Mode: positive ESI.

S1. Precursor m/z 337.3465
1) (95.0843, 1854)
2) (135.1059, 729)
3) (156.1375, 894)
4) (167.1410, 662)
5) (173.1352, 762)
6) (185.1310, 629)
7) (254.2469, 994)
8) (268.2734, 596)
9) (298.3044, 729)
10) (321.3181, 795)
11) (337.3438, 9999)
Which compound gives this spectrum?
Ion formula probably C23H45O+. A better scan would help confirm this. It comes off at 520 s.

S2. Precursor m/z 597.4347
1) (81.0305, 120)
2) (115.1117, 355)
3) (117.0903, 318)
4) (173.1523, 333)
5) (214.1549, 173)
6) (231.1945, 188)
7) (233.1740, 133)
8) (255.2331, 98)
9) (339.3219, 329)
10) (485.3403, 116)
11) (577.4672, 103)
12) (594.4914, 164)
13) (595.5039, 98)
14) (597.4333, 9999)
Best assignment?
Ion formula probably C32H62NaO8+. Another ion of the same compound would help confirm this. It comes off at 521 s.

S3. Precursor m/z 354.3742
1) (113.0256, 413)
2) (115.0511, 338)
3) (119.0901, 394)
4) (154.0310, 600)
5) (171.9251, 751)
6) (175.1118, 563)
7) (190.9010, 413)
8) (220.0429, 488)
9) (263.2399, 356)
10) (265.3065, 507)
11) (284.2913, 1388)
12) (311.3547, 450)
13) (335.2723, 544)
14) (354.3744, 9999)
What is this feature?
The ion is C23H48NO+. A better scan would help confirm this. It comes off at 521 s.

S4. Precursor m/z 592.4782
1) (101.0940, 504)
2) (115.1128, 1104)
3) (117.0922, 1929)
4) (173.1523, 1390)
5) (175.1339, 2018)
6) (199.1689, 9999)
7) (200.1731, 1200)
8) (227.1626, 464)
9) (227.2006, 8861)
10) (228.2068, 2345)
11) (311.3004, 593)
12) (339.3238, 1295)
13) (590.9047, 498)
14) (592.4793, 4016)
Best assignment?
Ion formula probably C32H66NO8+. Another ion of the same compound would help confirm this. It comes off at 522 s.

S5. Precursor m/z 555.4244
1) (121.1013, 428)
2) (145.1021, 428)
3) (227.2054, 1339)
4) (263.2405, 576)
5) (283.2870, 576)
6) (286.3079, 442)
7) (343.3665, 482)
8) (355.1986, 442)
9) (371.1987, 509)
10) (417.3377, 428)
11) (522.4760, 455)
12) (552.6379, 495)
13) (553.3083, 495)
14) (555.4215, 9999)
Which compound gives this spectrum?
Ion formula probably C30H60NaO7+. A better scan would help confirm this. It comes off at 522 s.

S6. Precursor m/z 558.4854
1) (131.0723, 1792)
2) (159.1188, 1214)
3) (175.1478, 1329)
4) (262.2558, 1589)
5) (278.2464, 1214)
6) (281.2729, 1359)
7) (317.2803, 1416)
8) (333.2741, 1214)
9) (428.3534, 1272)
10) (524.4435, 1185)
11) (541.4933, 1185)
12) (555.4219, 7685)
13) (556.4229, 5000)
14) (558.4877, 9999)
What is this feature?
Ion formula probably C34H65NNaO3+. Another ion of the same compound would help confirm this. It comes off at 523 s.

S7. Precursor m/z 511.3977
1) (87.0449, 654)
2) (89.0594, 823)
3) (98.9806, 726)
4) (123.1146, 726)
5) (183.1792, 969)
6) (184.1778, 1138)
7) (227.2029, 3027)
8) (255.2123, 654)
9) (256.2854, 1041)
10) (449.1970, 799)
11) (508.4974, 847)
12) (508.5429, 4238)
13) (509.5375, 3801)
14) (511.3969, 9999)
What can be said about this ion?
Ion formula probably C28H56NaO6+. A better scan would help confirm this. Some main peaks are unassigned, so the spectrum may be mixed. It comes off at 523 s.

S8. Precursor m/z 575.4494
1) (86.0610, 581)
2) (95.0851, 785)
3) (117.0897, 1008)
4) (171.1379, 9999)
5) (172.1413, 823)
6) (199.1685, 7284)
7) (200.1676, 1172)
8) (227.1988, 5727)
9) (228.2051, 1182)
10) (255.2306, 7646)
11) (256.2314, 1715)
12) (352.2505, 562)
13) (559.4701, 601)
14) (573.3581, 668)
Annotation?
Ion formula probably C32H63O8+. A better scan would help confirm this. It comes off at 524 s.

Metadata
Organism: Homo sapiens
Acquired on: maXis impact HD
Method: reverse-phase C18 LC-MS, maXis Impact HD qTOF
Material: stool (fecal swab)
Extract: 90% ethanol-water
Dataset: American Gut Phase 1 - Metabolomics
